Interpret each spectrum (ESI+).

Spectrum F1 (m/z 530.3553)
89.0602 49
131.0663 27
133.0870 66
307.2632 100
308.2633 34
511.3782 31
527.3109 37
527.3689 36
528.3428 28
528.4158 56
Ion formula probably C24H52NO11+. This spectrum alone may not be enough to confirm it. Some main peaks are unassigned, so the spectrum may be mixed. RT = 5.7 min

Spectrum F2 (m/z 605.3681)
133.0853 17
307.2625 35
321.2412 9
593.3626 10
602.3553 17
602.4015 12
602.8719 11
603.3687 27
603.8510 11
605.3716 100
Ion formula probably C34H53O9+. RT = 5.7 min

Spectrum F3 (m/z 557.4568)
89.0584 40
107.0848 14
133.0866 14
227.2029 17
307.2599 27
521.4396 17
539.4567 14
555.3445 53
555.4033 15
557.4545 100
Ion formula probably C36H61O4+. RT = 5.7 min

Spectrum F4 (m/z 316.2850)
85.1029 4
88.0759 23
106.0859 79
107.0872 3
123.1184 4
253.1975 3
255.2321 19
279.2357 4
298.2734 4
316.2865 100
C18H38NO3+; most likely C18H37NO3 as [M+H]+. No structure assigned. This scan alone may not settle the call. Confidence 0.86. RT = 5.8 min.
Annotated peaks: 88.0759 C4H10NO+ | 106.0859 C4H12NO2+ | 255.2321 C16H31O2+ (loss of C2H7NO) | 298.2734 C18H36NO2+ (loss of H2O) | 316.2865 C18H38NO3+ (precursor)
Candidates for C18H37NO3 [M+H]+, with the chance of each: N,N-bis(2-hydroxyethyl)tetradecanamide, CCCCCCCCCCCCCC(=O)N(CCO)CCO 0.38 | something else 0.62

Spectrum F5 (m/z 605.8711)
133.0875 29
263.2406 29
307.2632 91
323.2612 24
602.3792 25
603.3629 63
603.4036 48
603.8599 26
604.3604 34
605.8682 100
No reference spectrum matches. Formula: undetermined. RT = 5.8 min

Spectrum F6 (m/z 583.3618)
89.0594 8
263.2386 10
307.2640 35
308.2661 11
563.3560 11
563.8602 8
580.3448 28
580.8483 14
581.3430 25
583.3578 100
Ion formula probably C33H52NaO7+. RT = 5.8 min

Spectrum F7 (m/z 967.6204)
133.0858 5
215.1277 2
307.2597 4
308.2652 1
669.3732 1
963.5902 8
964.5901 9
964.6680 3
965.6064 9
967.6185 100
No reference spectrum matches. Formula: undetermined. RT = 5.8 min

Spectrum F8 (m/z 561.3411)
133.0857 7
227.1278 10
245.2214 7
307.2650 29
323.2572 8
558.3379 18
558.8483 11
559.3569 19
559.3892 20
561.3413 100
Ion formula probably C32H49O8+. This scan alone may not settle the call. RT = 5.8 min

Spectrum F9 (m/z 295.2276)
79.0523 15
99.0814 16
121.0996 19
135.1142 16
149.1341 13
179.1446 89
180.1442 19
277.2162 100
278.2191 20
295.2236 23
The ion is C18H31O3+. This scan alone may not settle the call. RT = 5.9 min

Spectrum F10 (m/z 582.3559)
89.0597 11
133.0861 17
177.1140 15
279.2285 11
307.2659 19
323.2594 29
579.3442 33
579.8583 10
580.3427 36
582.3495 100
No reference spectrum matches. Formula: undetermined. By mass alone: 89.0597 C4H9O2+. RT = 5.9 min

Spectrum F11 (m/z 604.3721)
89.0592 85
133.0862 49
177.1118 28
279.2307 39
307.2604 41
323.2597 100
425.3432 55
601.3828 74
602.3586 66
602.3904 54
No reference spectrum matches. Formula: undetermined. By mass alone: 89.0592 C4H9O2+. RT = 5.9 min

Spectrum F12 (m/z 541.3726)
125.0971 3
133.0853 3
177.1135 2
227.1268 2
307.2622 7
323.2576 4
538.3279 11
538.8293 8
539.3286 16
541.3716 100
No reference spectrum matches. Formula: undetermined. RT = 5.9 min

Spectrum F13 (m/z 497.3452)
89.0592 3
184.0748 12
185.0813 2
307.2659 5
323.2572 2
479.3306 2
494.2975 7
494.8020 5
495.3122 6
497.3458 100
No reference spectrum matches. Formula: undetermined. By mass alone: 89.0592 C4H9O2+. RT = 6.0 min

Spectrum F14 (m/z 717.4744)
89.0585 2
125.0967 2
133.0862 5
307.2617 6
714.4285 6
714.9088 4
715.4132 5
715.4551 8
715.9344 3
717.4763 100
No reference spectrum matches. Formula: undetermined. By mass alone: 125.0967 C8H13O+. RT = 6.0 min

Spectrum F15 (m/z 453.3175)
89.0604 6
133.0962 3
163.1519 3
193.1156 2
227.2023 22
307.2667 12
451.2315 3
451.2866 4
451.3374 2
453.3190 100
Ion formula probably C24H46NaO6+. This scan alone may not settle the call. RT = 6.0 min
